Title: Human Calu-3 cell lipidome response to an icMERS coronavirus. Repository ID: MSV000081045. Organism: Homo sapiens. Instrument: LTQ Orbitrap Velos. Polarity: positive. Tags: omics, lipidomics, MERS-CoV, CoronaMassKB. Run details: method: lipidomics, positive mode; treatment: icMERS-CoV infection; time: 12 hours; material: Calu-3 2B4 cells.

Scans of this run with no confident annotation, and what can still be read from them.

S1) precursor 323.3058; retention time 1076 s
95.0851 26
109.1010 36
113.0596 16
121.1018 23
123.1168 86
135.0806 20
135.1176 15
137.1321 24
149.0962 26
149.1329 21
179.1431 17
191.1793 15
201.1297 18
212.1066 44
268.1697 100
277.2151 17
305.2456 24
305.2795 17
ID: Tentative composition C20H39N2O+. This ion alone may not settle the call. (p = 0.69).
Peak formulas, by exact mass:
191.1793 = C14H23+
179.1431 = C12H19O+
149.1329 = C11H17+
149.0962 = C10H13O+
137.1321 = C10H17+
135.1176 = C10H15+
135.0806 = C9H11O+
123.1168 = C9H15+
121.1018 = C9H13+
109.1010 = C8H13+
95.0851 = C7H11+

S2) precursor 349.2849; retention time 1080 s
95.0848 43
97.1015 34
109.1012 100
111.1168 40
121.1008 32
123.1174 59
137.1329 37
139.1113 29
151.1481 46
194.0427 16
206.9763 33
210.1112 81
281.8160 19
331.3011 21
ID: Tentative composition C21H37N2O2+. (p = 0.79).
Peak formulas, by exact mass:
151.1481 = C11H19+
139.1113 = C9H15O+
137.1329 = C10H17+
123.1174 = C9H15+
121.1008 = C9H13+
111.1168 = C8H15+
109.1012 = C8H13+
97.1015 = C7H13+
95.0848 = C7H11+

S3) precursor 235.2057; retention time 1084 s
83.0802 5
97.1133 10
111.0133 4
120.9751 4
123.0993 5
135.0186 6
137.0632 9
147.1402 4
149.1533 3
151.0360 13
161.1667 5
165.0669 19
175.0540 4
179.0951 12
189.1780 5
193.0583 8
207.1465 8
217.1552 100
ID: Composition C16H27O+; not identified further. This scan alone may not settle the call. Much of the strong signal is not assigned to this ion.

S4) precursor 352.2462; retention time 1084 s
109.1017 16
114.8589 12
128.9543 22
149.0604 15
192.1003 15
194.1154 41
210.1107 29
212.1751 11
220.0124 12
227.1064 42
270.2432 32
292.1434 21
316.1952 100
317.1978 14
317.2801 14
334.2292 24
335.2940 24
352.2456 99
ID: Tentative composition C18H35NNaO4+. This scan alone may not settle the call.

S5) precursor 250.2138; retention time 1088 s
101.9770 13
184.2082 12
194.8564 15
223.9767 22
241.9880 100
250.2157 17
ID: Tentative composition C14H29NNaO+. This ion alone may not settle the call. Much of the strong signal is not assigned to this ion.

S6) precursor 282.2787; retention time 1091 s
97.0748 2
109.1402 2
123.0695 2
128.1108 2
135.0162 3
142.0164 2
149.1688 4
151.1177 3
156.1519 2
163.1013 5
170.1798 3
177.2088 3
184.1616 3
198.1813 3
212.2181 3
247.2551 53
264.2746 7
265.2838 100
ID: Tentative composition C18H36NO+. Much of the strong signal is not assigned to this ion.

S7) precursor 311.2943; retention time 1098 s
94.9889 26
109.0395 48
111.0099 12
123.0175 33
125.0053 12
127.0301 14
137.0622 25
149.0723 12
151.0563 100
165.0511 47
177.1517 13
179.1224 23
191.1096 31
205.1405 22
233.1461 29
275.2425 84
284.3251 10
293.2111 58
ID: Tentative composition C20H39O2+. Much of the strong signal is not assigned to this ion.

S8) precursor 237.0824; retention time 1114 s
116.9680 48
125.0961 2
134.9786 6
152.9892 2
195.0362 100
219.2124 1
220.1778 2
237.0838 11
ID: Reads as calcium adduct ion (CaC8H21O3S+). (p = 0.93)

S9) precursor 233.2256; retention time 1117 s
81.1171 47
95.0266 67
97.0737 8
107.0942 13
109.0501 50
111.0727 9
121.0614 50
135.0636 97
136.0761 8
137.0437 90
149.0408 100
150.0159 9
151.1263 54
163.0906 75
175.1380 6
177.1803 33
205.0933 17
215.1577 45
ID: Composition C17H29+; not identified further. This scan alone may not settle the call. Much of the strong signal is not assigned to this ion.

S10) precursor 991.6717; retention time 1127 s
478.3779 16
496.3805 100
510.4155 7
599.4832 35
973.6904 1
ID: Composition C48H101N2O14P2+; not identified further. This scan alone may not settle the call. (p = 0.97).
Peak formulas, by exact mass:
510.4155 = C30H56NO5+

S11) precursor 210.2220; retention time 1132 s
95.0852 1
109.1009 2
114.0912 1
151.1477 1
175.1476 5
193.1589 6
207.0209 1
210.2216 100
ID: Mass differences fit C3H9N to 151.1477. By mass alone: 151.1477 C11H19+, 109.1009 C8H13+, 95.0852 C7H11+.

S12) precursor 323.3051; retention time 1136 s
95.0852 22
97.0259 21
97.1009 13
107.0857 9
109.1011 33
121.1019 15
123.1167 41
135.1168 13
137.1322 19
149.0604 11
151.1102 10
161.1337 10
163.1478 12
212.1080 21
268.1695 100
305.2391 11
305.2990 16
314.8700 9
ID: Composition C20H39N2O+; not identified further. This scan alone may not settle the call.

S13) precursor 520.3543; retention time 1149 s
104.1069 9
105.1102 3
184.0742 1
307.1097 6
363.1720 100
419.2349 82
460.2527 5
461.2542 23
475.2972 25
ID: [M+NH4]+ of C30H47O4P; best candidate, uncertain: bis(2,4-ditert-butylphenyl) ethyl phosphate, CCOP(=O)(Oc1ccc(C(C)(C)C)cc1C(C)(C)C)Oc1ccc(C(C)(C)C)cc1C(C)(C)C. (p = 0.62).
Ranked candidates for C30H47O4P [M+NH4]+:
bis(2,4-ditert-butylphenyl) ethyl phosphate, CCOP(=O)(Oc1ccc(C(C)(C)C)cc1C(C)(C)C)Oc1ccc(C(C)(C)C)cc1C(C)(C)C 0.62
something else 0.38
Peak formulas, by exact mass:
475.2972 = C28H44O4P+ loss of C2H7N
419.2349 = C24H36O4P+
363.1720 = C20H28O4P+
307.1097 = C16H20O4P+

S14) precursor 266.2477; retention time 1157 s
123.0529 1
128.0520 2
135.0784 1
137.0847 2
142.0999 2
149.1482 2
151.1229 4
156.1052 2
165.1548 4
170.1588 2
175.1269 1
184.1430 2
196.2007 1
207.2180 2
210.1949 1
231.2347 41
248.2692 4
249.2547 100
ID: Tentative composition C17H32NO+. Much of the strong signal is not assigned to this ion.

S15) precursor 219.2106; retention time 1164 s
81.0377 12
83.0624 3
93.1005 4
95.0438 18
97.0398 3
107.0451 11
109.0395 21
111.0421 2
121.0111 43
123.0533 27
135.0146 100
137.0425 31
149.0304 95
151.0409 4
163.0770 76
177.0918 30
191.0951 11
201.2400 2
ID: Composition C16H27+; not identified further. This scan alone may not settle the call. Much of the strong signal is not assigned to this ion.
